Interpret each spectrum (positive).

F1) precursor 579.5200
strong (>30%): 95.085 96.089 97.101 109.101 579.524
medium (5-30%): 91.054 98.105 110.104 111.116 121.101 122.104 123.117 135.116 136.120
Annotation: Low-mass fragments fit 135.116 C10H15+, 123.117 C9H15+, 121.101 C9H13+, 111.116 C8H15+, 109.101 C8H13+, 97.101 C7H13+, 95.085 C7H11+, 91.054 C7H7+. Retention 26.9 min.

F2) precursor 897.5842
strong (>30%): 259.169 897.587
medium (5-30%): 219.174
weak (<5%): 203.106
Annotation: Best ion formula, uncertain: C49H86O12P+. Another ion of the same compound would help confirm this. Confidence 0.68. Retention 27.0 min.
Fragment ions: 897.587 C49H86O12P+ (precursor); 259.169 C17H23O2+; 219.174 C15H23O+; 203.106 C13H15O2+

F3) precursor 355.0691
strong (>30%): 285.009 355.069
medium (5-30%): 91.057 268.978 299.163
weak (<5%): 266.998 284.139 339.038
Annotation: Reads as siloxane background ion. Confidence 0.95. Retention 26.4 min.

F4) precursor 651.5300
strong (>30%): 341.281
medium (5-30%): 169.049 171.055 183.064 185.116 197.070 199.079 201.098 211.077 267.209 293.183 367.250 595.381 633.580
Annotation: Composition C43H71O4+; not identified further. A better scan would help confirm this. Retention 27.1 min.

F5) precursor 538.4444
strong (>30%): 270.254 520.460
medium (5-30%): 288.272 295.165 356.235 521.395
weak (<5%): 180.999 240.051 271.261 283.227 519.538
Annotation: Best ion formula, uncertain: C32H60NO5+. A better scan would help confirm this. Retention 26.6 min.

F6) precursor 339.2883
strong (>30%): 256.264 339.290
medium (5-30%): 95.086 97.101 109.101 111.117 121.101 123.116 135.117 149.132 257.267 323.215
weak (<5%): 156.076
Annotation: Best ion formula, uncertain: C21H39O3+. Confidence 0.68. Retention 26.8 min.
Fragment ions: 339.290 C21H39O3+ (precursor); 149.132 C11H17+; 135.117 C10H15+; 121.101 C9H13+; 111.117 C8H15+; 109.101 C8H13+; 97.101 C7H13+; 95.086 C7H11+

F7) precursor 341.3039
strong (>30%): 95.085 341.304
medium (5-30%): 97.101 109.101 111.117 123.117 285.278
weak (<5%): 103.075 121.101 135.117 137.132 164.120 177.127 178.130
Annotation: Probably MG 18:0, C21H42O4, as [M+H-H2O]+. Confidence 0.80. Retention 26.5 min.
Fragment ions: 341.304 C21H41O3+ (precursor); 285.278 C18H37O2+ (C3H4O lost); 177.127 C12H17O+; 137.132 C10H17+; 135.117 C10H15+; 123.117 C9H15+; 121.101 C9H13+; 111.117 C8H15+; 109.101 C8H13+; 103.075 C5H11O2+; 97.101 C7H13+; 95.085 C7H11+

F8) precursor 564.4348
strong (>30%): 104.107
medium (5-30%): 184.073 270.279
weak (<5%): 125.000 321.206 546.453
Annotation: Best ion formula, uncertain: C30H63NO6P+. A better scan would help confirm this. Confidence 0.52. Retention 27.0 min.
Fragment ions: 270.279 C17H36NO+; 184.073 C5H15NO4P+; 104.107 C5H14NO+

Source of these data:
Source: Homo sapiens
Acquired on: LTQ Orbitrap Velos
Preparation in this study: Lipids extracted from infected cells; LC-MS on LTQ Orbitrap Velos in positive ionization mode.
Material: cells
Dose: MOI 5
Method: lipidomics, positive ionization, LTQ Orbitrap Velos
Time: 60 h post-infection
Strain: 2B4
Treatment: mock infection
Study: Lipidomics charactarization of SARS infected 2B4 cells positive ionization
